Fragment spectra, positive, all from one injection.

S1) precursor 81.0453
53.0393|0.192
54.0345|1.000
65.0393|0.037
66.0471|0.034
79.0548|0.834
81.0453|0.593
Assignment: Mass differences fit HCN to 54.0345. It comes off at 17 s.

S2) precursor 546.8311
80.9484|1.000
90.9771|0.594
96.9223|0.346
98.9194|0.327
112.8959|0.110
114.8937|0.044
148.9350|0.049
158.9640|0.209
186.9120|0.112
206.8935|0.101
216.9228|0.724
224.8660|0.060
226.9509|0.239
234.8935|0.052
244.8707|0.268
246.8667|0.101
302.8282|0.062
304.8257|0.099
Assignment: Likely inorganic or metal-containing ion. (p = 0.80). It comes off at 42 s.

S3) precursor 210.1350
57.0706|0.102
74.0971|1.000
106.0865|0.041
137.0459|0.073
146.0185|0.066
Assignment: Ranked ion formulas (unconfirmed): C9H16N5O+, score 0.60. Assuming C9H16N5O+: main product ions: 137.0459 C5H5N4O+, 74.0971 C4H12N+, 57.0706 C4H9+. It comes off at 53 s.

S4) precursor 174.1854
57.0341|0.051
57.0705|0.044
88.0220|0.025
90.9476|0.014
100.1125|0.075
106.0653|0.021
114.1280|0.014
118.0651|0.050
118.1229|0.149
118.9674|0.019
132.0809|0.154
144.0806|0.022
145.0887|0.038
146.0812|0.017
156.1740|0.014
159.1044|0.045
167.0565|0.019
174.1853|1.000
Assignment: C10H24NO+; most likely C10H23NO as [M+H]+. No structure assigned. It comes off at 104 s.

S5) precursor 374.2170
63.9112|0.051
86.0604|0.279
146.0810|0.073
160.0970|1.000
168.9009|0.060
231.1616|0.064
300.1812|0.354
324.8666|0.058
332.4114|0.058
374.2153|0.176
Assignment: Ranked ion formulas (unconfirmed): C18H32NO7+, score 0.72. Assuming C18H32NO7+: assigned ions: 300.1812 C15H26NO5+, 160.0970 C7H14NO3+. It comes off at 288 s.

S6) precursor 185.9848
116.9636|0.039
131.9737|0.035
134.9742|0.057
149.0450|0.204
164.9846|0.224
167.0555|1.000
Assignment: Likely inorganic or metal-containing ion. (p = 0.80). It comes off at 344 s.

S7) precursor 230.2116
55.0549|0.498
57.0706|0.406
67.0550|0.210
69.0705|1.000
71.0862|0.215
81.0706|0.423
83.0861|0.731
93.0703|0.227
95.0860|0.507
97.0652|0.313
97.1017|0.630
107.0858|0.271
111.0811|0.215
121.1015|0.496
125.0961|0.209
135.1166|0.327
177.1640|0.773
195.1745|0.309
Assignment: C13H28NO2+; most likely C13H27NO2 as [M+H]+. No structure assigned. Class: Fatty Acyls. (p = 0.82). It comes off at 442 s.
Structure candidates for C13H27NO2 [M+H]+, most likely first: NC(=O)CCCCCCCCCCCCO (in silico): 7%; 13-amino-tridecanoic acid, NCCCCCCCCCCCCC(=O)O: 5%; 12-aminotridecanoic acid, CC(N)CCCCCCCCCCC(=O)O: 5%; none of these: 83%
Assigned peaks: 55.0549 = C4H7+ (C9H21NO2 lost); 57.0706 = C4H9+ (C9H19NO2 lost); 67.0550 = C5H7+ (C8H21NO2 lost); 69.0705 = C5H9+ (C8H19NO2 lost); 71.0862 = C5H11+ (C8H17NO2 lost); 81.0706 = C6H9+ (C7H19NO2 lost); 83.0861 = C6H11+ (C7H17NO2 lost); 93.0703 = C7H9+ (C6H19NO2 lost); 95.0860 = C7H11+ (C6H17NO2 lost); 97.0652 = C6H9O+ (C7H19NO lost); 97.1017 = C7H13+ (C6H15NO2 lost); 107.0858 = C8H11+ (C5H17NO2 lost); 111.0811 = C7H11O+ (C6H17NO lost); 121.1015 = C9H13+ (C4H15NO2 lost); 125.0961 = C8H13O+ (C5H15NO lost); 135.1166 = C10H15+ (C3H13NO2 lost); 177.1640 = C13H21+ (2 H2O + NH3 lost); 195.1745 = C13H23O+ (H2O + NH3 lost)

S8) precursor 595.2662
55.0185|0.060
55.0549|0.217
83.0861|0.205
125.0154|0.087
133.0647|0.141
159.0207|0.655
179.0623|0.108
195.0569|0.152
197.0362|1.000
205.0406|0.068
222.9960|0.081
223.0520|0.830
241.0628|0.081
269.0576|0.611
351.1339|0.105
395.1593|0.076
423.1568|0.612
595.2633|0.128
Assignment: Fragments with one fitting formula: 133.0647 C9H9O+, 83.0861 C6H11+. It comes off at 606 s.

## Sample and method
Species: Escherichia coli
Mass spectrometer: Q Exactive HF
Preparation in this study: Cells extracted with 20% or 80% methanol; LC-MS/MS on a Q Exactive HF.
Run details: genotype: wild type; extract: 80% methanol
Study: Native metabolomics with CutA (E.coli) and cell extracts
